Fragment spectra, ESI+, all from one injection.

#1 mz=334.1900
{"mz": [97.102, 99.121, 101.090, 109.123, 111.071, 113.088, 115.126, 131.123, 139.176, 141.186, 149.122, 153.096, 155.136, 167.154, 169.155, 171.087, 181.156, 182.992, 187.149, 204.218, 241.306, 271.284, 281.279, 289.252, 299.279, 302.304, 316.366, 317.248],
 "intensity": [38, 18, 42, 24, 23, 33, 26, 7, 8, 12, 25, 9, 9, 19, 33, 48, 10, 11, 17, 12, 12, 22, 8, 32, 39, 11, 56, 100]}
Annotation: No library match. No confident formula. Low-mass fragments fit 171.087 C6H11N4O2+, 167.154 C10H19N2+. RT = 3.2 min

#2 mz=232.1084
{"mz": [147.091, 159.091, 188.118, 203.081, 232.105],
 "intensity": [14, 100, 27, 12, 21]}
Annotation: Ion C12H14N3O2+, likely [M+H]+ of C12H13N3O2; structure open. RT = 3.6 min.
Chance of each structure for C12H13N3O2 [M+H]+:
- 4-Formylaminoantipyrine, Cc1c(NC=O)c(=O)n(-c2ccccc2)n1C (19%)
- something else (81%)
Peaks:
- 203.081: C11H11N2O2+ loss of CH3N
- 188.118: C11H14N3+ loss of CO2
- 159.091: C10H11N2+ loss of C2H3NO2
- 147.091: C9H11N2+ loss of C3H3NO2

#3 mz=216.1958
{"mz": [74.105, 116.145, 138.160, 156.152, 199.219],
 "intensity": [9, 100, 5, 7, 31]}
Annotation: Ion formula probably C12H26NO2+. RT = 3.9 min

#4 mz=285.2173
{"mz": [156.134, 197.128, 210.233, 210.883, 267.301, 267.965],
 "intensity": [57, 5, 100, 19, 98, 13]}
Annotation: Ion formula probably C15H29N2O3+. This scan alone may not settle the call. Some main peaks are unassigned, so the spectrum may be mixed. RT = 4.2 min

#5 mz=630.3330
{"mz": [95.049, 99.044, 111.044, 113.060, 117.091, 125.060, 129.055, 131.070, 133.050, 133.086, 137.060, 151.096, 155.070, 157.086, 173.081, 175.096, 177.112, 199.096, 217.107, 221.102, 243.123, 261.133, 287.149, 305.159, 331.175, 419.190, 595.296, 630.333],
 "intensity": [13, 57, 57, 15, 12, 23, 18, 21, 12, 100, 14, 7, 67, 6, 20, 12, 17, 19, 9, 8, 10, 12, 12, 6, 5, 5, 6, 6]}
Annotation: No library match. Formula candidates: C27H52NO15+ 0.89. Top candidate: [M+NH4]+ of C27H48O15. Assuming C27H52NO15+: assigned ions: 595.296 C27H47O14+, 331.175 C16H27O7+, 305.159 C14H25O7+, 287.149 C14H23O6+, 261.133 C12H21O6+, 243.123 C12H19O5+, 221.102 C9H17O6+, 217.107 C10H17O5+, 199.096 C10H15O4+, 177.112 C8H17O4+, 175.096 C8H15O4+, 173.081 C8H13O4+, 157.086 C8H13O3+, 155.070 C8H11O3+, 151.096 C6H15O4+, 137.060 C8H9O2+, 133.086 C6H13O3+, 133.050 C5H9O4+, 131.070 C6H11O3+, 129.055 C6H9O3+, 125.060 C7H9O2+, 117.091 C6H13O2+, 113.060 C6H9O2+, 111.044 C6H7O2+, 99.044 C5H7O2+, 95.049 C6H7O+. RT = 4.5 min

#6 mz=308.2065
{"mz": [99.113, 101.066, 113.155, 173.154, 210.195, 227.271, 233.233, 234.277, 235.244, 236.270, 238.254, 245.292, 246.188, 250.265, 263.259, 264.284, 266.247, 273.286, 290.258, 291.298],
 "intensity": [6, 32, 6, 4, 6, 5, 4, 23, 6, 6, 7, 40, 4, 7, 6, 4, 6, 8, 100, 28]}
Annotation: Ion formula probably C14H30NO6+. Another ion of the same compound would help confirm this. Some main peaks are unassigned, so the spectrum may be mixed. RT = 4.6 min

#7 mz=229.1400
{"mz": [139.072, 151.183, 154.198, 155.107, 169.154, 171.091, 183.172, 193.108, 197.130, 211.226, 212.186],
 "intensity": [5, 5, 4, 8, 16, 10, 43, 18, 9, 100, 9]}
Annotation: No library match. No confident formula. RT = 4.7 min

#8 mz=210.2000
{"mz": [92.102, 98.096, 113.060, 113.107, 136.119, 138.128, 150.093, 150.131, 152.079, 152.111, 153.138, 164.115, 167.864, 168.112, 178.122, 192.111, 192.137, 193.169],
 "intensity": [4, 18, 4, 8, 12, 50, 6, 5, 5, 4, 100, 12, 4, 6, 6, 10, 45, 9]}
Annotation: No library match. No confident formula. RT = 5.7 min

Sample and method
Organism or sample type: Homo sapiens
MS platform: LTQ Orbitrap Velos
Treatment: icMERS-CoV infection
Method: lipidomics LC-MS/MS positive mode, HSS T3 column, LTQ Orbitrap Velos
Time: 48 h
Material: primary human airway epithelial cells
Project: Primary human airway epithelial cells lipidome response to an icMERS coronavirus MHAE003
